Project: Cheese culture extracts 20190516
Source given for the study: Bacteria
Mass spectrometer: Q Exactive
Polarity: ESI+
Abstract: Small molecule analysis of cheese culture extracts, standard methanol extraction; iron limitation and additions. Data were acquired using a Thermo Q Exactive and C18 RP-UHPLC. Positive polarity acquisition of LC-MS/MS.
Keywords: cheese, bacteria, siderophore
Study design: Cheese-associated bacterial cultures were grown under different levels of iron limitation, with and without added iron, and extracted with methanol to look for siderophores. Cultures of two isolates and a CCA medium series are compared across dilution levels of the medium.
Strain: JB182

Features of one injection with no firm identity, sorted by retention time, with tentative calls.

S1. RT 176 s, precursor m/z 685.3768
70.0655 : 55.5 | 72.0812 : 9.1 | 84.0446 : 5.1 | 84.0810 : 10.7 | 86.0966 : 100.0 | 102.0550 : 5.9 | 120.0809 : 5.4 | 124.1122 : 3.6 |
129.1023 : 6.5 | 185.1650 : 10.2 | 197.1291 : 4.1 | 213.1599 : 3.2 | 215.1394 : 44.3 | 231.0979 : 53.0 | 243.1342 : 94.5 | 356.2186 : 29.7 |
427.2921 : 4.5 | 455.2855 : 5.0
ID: Ion C31H53N6O11+, likely [M+H]+ of C31H52N6O11; structure open. Class: Carboxylic acids and derivatives. Confidence 0.85.
Peaks:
- 70.0655 = C4H8N+
- 72.0812 = C4H10N+
- 84.0446 = C4H6NO+
- 84.0810 = C5H10N+
- 86.0966 = C5H12N+
- 102.0550 = C4H8NO2+
- 120.0809 = C8H10N+
- 129.1023 = C6H13N2O+
- 185.1650 = C10H21N2O+
- 197.1291 = C10H17N2O2+
- 215.1394 = C10H19N2O3+
- 231.0979 = C9H15N2O5+
- 243.1342 = C11H19N2O4+
- 356.2186 = C17H30N3O5+

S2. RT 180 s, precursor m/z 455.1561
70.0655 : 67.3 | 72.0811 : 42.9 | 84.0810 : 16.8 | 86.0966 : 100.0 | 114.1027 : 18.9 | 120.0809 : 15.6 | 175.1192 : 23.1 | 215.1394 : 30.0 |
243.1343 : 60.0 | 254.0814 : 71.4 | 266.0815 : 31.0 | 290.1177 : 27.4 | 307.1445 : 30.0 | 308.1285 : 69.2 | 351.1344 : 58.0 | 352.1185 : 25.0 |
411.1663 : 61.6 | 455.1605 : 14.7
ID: Mass differences fit CO2 to 411.1663. Tentative formulas, best first: C22H23N4O7+ 0.57. If right, neutral C22H22N4O7, [M+H]+. If C22H23N4O7+: peaks explained: 411.1663 C21H23N4O5+, 352.1185 C20H18NO5+, 351.1344 C20H19N2O4+, 308.1285 C19H18NO3+, 307.1445 C19H19N2O2+, 290.1177 C19H16NO2+, 266.0815 C16H12NO3+, 254.0814 C15H12NO3+, 175.1192 C6H15N4O2+, 120.0809 C8H10N+, 114.1027 C5H12N3+, 86.0966 C5H12N+, 84.0810 C5H10N+, 72.0811 C4H10N+, 70.0655 C4H8N+. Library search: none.

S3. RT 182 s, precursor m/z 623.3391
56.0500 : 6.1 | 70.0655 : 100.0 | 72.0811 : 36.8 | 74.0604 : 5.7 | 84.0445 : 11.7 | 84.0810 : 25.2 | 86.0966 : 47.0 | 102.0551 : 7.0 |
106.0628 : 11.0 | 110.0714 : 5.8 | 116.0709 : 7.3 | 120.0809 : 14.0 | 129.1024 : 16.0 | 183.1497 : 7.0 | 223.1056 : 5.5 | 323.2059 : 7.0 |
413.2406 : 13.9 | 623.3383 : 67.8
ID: Ion C27H48N6NaO9+, likely [M+Na]+ of C27H48N6O9; structure open. This scan alone may not settle the call. Confidence 0.73.
Structure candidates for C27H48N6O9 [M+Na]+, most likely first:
- deferrioxamine E, O=C1CCC(O)=NCCCCCN(O)C(=O)CCC(O)=NCCCCCN(O)C(=O)CCC(O)=NCCCCCN1O: 0.30
- not listed: 0.70
Peaks:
- 56.0500 = C3H6N+
- 70.0655 = C4H8N+
- 72.0811 = C4H10N+
- 74.0604 = C3H8NO+
- 84.0445 = C4H6NO+
- 84.0810 = C5H10N+
- 86.0966 = C5H12N+
- 102.0551 = C4H8NO2+
- 106.0628 = C5H9NNa+
- 110.0714 = C5H8N3+
- 116.0709 = C5H10NO2+
- 120.0809 = C8H10N+
- 129.1024 = C6H13N2O+
- 183.1497 = C10H19N2O+
- 223.1056 = C9H16N2NaO3+
- 623.3383 = C27H48N6NaO9+ (precursor)

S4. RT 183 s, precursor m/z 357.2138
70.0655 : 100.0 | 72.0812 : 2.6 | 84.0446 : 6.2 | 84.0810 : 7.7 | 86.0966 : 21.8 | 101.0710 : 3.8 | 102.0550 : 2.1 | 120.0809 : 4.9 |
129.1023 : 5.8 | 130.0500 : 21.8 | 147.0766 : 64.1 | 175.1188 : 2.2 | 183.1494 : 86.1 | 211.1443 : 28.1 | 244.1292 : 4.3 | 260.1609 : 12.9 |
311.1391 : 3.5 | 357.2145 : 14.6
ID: Tentatively Ile-Pro-Gln, CCC(C)C(N)C(=O)N1CCCC1C(=O)NC(CCC(N)=O)C(=O)O or a related isomer (C16H28N4O5, [M+H]+). Confidence 0.52.
Structure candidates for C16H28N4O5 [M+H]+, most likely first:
- Leu-Pro-Gln, CC(C)CC(N)C(=O)N1CCCC1C(=O)NC(CCC(N)=O)C(=O)O: 0.24
- Ile-Pro-Gln, CCC(C)C(N)C(=O)N1CCCC1C(=O)NC(CCC(N)=O)C(=O)O: 0.15
- not listed: 0.61
Peaks:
- 70.0655 = C4H8N+
- 84.0446 = C4H6NO+
- 84.0810 = C5H10N+
- 86.0966 = C5H12N+
- 120.0809 = C8H10N+
- 129.1023 = C6H13N2O+
- 130.0500 = C5H8NO3+
- 147.0766 = C5H11N2O3+
- 183.1494 = C10H19N2O+
- 211.1443 = C11H19N2O2+
- 244.1292 = C10H18N3O4+
- 260.1609 = C11H22N3O4+ (C5H7NO lost)
- 357.2145 = C16H29N4O5+ (precursor)

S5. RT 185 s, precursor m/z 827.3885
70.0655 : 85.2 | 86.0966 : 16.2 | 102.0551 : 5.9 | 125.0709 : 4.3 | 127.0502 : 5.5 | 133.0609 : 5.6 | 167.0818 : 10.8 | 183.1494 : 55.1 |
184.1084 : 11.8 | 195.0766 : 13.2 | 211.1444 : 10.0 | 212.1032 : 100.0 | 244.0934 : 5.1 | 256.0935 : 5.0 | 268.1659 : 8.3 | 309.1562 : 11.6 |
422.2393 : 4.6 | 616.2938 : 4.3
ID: Small ions: 167.0818 C8H11N2O2+, 127.0502 C5H7N2O2+, 102.0551 C4H8NO2+, 86.0966 C5H12N+, 70.0655 C4H8N+. No formula scored well. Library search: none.

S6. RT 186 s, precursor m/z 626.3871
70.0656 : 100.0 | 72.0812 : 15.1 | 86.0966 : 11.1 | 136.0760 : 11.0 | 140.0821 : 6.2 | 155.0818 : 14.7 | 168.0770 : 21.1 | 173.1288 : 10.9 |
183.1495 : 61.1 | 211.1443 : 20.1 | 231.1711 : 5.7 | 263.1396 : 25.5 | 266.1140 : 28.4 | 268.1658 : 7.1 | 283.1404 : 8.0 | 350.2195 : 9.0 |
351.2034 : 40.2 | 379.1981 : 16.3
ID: Small ions: 173.1288 C8H17N2O2+, 168.0770 C7H10N3O2+, 155.0818 C7H11N2O2+, 140.0821 C6H10N3O+, 136.0760 C8H10NO+, 86.0966 C5H12N+, 72.0812 C4H10N+, 70.0656 C4H8N+. Tentative formulas, best first: C29H52N7O8+ 0.10. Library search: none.

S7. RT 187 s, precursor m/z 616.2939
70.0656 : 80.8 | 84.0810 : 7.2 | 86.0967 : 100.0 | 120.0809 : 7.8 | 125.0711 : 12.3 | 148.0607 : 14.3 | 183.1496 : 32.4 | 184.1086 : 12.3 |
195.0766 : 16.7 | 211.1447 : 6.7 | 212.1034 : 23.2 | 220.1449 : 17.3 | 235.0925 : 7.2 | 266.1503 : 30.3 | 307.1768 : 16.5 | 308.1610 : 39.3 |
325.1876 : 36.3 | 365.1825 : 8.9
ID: Ion formula probably C25H42N7O11+. Confidence 0.54.
Peaks:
- 70.0656 = C4H8N+
- 84.0810 = C5H10N+
- 86.0967 = C5H12N+
- 120.0809 = C8H10N+
- 125.0711 = C6H9N2O+
- 148.0607 = C5H10NO4+
- 183.1496 = C10H19N2O+
- 184.1086 = C8H14N3O2+
- 195.0766 = C9H11N2O3+
- 211.1447 = C11H19N2O2+
- 212.1034 = C9H14N3O3+
- 220.1449 = C12H18N3O+
- 235.0925 = C8H15N2O6+
- 266.1503 = C13H20N3O3+
- 307.1768 = C15H23N4O3+
- 308.1610 = C15H22N3O4+
- 325.1876 = C15H25N4O4+
- 365.1825 = C17H25N4O5+

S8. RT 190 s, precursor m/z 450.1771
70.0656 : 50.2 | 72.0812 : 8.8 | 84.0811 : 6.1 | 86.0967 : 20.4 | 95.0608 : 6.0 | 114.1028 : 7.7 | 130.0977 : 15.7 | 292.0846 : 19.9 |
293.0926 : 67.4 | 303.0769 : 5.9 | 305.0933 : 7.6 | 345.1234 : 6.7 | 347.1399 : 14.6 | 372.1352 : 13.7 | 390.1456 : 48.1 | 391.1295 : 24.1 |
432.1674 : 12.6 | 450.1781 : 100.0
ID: Ion C23H24N5O5+, likely [M+H]+ of C23H23N5O5; structure open. Confidence 0.82.
Peaks:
- 70.0656 = C4H8N+
- 72.0812 = C4H10N+
- 84.0811 = C5H10N+
- 86.0967 = C5H12N+
- 95.0608 = C5H7N2+
- 114.1028 = C5H12N3+
- 130.0977 = C5H12N3O+
- 292.0846 = C17H12N2O3+•
- 293.0926 = C17H13N2O3+
- 303.0769 = C18H11N2O3+
- 305.0933 = C18H13N2O3+
- 345.1234 = C21H17N2O3+
- 347.1399 = C21H19N2O3+
- 372.1352 = C22H18N3O3+ (CH6N2O2 lost)
- 390.1456 = C22H20N3O4+ (CH4N2O lost)
- 391.1295 = C22H19N2O5+ (CH5N3 lost)
- 432.1674 = C23H22N5O4+ (H2O lost)
- 450.1781 = C23H24N5O5+ (precursor)
